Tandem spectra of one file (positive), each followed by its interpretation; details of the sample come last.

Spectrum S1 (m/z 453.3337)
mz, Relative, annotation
187.0364, 999, C9H8NaO3+
188.0408, 149, 
189.0415, 24, 
205.0442, 53, 
453.3338, 376, C28H46NaO3+ (precursor)
Annotation: Best ion formula, uncertain: C28H46NaO3+. (p = 0.58). Elutes at 10.1 min.
Possible structures for C28H46O3 [M+Na]+ (probability): Cc1c(O)cc2c(c1C=O)OC(C)(CCCC(C)CCCC(C)CCCC(C)C)CC2, p=11% | Cc1cc(O)c(C=O)c2c1OC(C)(CCCC(C)CCCC(C)CCCC(C)C)CC2, p=10% | CC(=O)c1c(O)ccc2c1OC(C)(CCCC(C)CCCC(C)CCCC(C)C)CC2, p=6% | CC(=O)c1cc2c(cc1O)OC(C)(CCCC(C)CCCC(C)CCCC(C)C)CC2, p=4% | not listed, p=69%

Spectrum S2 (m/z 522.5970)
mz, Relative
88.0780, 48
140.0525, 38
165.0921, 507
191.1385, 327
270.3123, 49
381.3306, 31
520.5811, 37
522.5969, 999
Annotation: Ion formula C36H76N+; adduct and structure open. This scan alone may not settle the call. Elutes at 10.3 min.

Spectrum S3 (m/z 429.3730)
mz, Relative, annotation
135.0804, 37, 
136.0882, 25, 
137.0956, 55, C9H13O+
149.0959, 75, C10H13O+
151.0759, 46, C9H11O2+
159.1165, 22, 
163.1127, 126, C11H15O+
164.0833, 161, C10H12O2+•
165.0913, 999, C10H13O2+
166.0949, 99, 
167.0701, 106, 
175.1115, 42, C12H15O+
177.0915, 159, C11H13O2+
177.1271, 28, 
179.1058, 21, 
187.1122, 26, 
191.1066, 125, C12H15O2+
201.1279, 20, 
203.1066, 24, 
205.1228, 161, C13H17O2+
219.1374, 61, C14H19O2+
233.1526, 38, 
261.1853, 21, 
429.3736, 111, C29H49O2+ (precursor)
Annotation: C29H49O2+; most likely C29H48O2 as [M+H]+. No structure assigned. Likely class: Prenol lipids. (p = 0.74). Elutes at 10.3 min.
Possible structures for C29H48O2 [M+H]+ (probability): C=C(C)CCCC(C)CCCC(C)CCCC1(C)CCc2c(C)c(O)c(C)c(C)c2O1, p=30% | C=C(C)C(CCC(C)CCCC(C)C)CCC1(C)CCc2c(C)c(O)c(C)c(C)c2O1, p=3% | not listed, p=67%

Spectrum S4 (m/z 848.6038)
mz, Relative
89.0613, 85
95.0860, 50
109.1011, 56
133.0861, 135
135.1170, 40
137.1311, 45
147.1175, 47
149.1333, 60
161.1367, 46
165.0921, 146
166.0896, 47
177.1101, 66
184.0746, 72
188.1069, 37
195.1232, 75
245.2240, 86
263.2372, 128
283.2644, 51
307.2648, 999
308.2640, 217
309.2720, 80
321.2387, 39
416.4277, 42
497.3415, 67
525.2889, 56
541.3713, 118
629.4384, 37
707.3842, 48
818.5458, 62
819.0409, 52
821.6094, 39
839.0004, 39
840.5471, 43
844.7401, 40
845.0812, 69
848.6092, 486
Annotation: Small ions: 149.1333 C11H17+, 109.1011 C8H13+, 95.0860 C7H11+. Elutes at 10.5 min.

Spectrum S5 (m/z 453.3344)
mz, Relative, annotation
187.0370, 999, C9H8NaO3+
188.0407, 113, 
205.0475, 53, 
453.3342, 134, C28H46NaO3+ (precursor)
Annotation: Best ion formula, uncertain: C28H46NaO3+. (p = 0.58). Elutes at 10.6 min.
Possible structures for C28H46O3 [M+Na]+ (probability): Cc1c(O)cc2c(c1C=O)OC(C)(CCCC(C)CCCC(C)CCCC(C)C)CC2, p=11% | Cc1cc(O)c(C=O)c2c1OC(C)(CCCC(C)CCCC(C)CCCC(C)C)CC2, p=10% | CC(=O)c1c(O)ccc2c1OC(C)(CCCC(C)CCCC(C)CCCC(C)C)CC2, p=6% | CC(=O)c1cc2c(cc1O)OC(C)(CCCC(C)CCCC(C)CCCC(C)C)CC2, p=4% | not listed, p=69%

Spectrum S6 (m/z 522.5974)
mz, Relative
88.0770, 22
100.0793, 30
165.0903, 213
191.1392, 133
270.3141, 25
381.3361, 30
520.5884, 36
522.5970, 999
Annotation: Ion formula C36H76N+; adduct and structure open. This scan alone may not settle the call. Elutes at 10.8 min.

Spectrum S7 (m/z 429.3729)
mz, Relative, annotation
109.1016, 32, 
135.0787, 44, 
137.0976, 58, 
149.0960, 87, C10H13O+
151.0753, 72, C9H11O2+
152.0829, 21, 
159.1171, 24, 
163.0749, 22, 
163.1128, 90, 
164.0838, 170, C10H12O2+•
165.0571, 37, 
165.0913, 999, C10H13O2+
166.0956, 118, 
167.0722, 96, 
173.0962, 21, 
173.1330, 26, 
175.1104, 26, 
177.0916, 125, C11H13O2+
177.1312, 25, 
178.0950, 26, 
187.1118, 35, 
189.1271, 21, 
191.1071, 100, C12H15O2+
193.0863, 28, 
201.1279, 30, 
203.1067, 29, 
205.1231, 144, C13H17O2+
207.0999, 20, 
219.1369, 62, C14H19O2+
233.1546, 40, C15H21O2+
275.2041, 23, 
427.3332, 32, 
429.3735, 83, C29H49O2+ (precursor)
Annotation: C29H49O2+; most likely C29H48O2 as [M+H]+. No structure assigned. Likely class: Prenol lipids. (p = 0.72). Elutes at 10.8 min.
Possible structures for C29H48O2 [M+H]+ (probability): C=C(C)CCCC(C)CCCC(C)CCCC1(C)CCc2c(C)c(O)c(C)c(C)c2O1, p=30% | C=C(C)C(CCC(C)CCCC(C)C)CCC1(C)CCc2c(C)c(O)c(C)c(C)c2O1, p=3% | not listed, p=67%

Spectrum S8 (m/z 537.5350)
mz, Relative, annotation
281.2955, 145, C18H37N2+
282.2790, 999, C18H36NO+
283.2824, 194, 
284.2840, 26, 
299.3052, 250, C18H39N2O+
300.3087, 53, 
426.7927, 22, 
537.5356, 34, C34H69N2O2+ (precursor)
Annotation: [M+H]+ of C34H68N2O2; a weak lead is N-[2-(hexadecanoylamino)ethyl]hexadecanamide, CCCCCCCCCCCCCCCC(=O)NCCNC(=O)CCCCCCCCCCCCCCC or something close to it. Likely class: Fatty Acyls. (p = 0.68). Elutes at 10.9 min.
Possible structures for C34H68N2O2 [M+H]+ (probability): N-[2-(hexadecanoylamino)ethyl]hexadecanamide, CCCCCCCCCCCCCCCC(=O)NCCNC(=O)CCCCCCCCCCCCCCC, p=68% | not listed, p=32%

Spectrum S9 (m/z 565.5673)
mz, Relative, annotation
281.2969, 145, 
282.2797, 999, C18H36NO+
283.2823, 186, 
284.2809, 56, 
299.3062, 232, C18H39N2O+
300.3102, 74, 
309.3258, 154, C20H41N2+
310.3093, 970, C20H40NO+
311.3134, 244, 
312.3136, 35, 
327.3368, 270, C20H43N2O+
328.3379, 74, 
563.3778, 33, 
565.5750, 111, 
Annotation: [M+H]+ of C36H72N2O2; a weak lead is N-[2-(hexadecanoylamino)ethyl]octadecanamide, CCCCCCCCCCCCCCCCCC(=O)NCCNC(=O)CCCCCCCCCCCCCCC or something close to it. Likely class: Fatty Acyls. (p = 0.52). Elutes at 11.2 min.
Possible structures for C36H72N2O2 [M+H]+ (probability): N-[2-(hexadecanoylamino)ethyl]octadecanamide, CCCCCCCCCCCCCCCCCC(=O)NCCNC(=O)CCCCCCCCCCCCCCC, p=43% | not listed, p=57%

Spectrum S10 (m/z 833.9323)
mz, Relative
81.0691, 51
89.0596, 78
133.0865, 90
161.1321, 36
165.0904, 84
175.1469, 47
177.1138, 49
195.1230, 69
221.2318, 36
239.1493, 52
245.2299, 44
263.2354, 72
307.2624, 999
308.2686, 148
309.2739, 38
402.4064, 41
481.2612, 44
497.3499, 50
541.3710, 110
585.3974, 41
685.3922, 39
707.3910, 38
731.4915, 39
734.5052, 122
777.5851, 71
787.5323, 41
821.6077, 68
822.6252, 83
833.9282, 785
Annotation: Small ions: 89.0596 C4H9O2+, 81.0691 C6H9+. Elutes at 11.3 min.

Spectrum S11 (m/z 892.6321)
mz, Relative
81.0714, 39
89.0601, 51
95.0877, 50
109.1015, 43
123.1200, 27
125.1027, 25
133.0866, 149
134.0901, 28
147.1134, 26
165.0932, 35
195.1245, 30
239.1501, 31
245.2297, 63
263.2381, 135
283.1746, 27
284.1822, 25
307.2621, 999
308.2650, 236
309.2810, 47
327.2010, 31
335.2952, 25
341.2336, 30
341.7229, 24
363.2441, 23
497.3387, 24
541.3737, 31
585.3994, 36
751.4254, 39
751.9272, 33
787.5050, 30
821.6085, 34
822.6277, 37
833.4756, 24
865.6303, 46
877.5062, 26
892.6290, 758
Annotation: Small ions: 89.0601 C4H9O2+. Elutes at 11.4 min.

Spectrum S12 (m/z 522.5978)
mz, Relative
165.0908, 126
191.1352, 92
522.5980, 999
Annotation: Ion formula C36H76N+; adduct and structure open. This scan alone may not settle the call. Elutes at 11.9 min.

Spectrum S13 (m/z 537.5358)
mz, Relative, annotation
254.2493, 20, 
281.2958, 179, C18H37N2+
282.2789, 999, C18H36NO+
283.2820, 233, 
284.2789, 27, 
299.3069, 193, C18H39N2O+
300.3080, 42, 
537.5295, 35, C34H69N2O2+ (precursor)
Annotation: [M+H]+ of C34H68N2O2; a weak lead is N-[2-(hexadecanoylamino)ethyl]hexadecanamide, CCCCCCCCCCCCCCCC(=O)NCCNC(=O)CCCCCCCCCCCCCCC or something close to it. Likely class: Fatty Acyls. (p = 0.68). Elutes at 11.9 min.
Possible structures for C34H68N2O2 [M+H]+ (probability): N-[2-(hexadecanoylamino)ethyl]hexadecanamide, CCCCCCCCCCCCCCCC(=O)NCCNC(=O)CCCCCCCCCCCCCCC, p=68% | not listed, p=32%

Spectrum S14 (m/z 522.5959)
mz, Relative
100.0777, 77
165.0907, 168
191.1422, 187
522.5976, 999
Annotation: Best ion formula, uncertain: C36H76N+. This scan alone may not settle the call. Elutes at 12.4 min.

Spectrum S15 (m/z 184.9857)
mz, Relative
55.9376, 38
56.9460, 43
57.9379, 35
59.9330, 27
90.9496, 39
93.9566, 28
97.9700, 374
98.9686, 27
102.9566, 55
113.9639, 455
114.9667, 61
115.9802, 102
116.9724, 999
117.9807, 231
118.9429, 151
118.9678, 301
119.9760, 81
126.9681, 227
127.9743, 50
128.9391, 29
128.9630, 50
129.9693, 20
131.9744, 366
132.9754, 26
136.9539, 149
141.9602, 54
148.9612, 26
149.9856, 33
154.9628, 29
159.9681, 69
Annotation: Likely inorganic or metal-containing ion. This scan alone may not settle the call. (p = 0.78). Elutes at 13.3 min.

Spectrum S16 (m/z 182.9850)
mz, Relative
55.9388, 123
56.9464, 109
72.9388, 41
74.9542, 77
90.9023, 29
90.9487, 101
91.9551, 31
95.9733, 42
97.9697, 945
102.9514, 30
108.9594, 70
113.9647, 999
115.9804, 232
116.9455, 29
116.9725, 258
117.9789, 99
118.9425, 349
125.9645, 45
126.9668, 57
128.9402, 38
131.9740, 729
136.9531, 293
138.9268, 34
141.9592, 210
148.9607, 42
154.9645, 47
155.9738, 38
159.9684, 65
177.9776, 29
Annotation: Likely inorganic or metal-containing ion. (p = 0.80). Elutes at 13.4 min.

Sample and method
Mass spectrometer: maXis
Run type: blank
Method: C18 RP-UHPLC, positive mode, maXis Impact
Project: GFOP - Food - Plate8 normalLQ
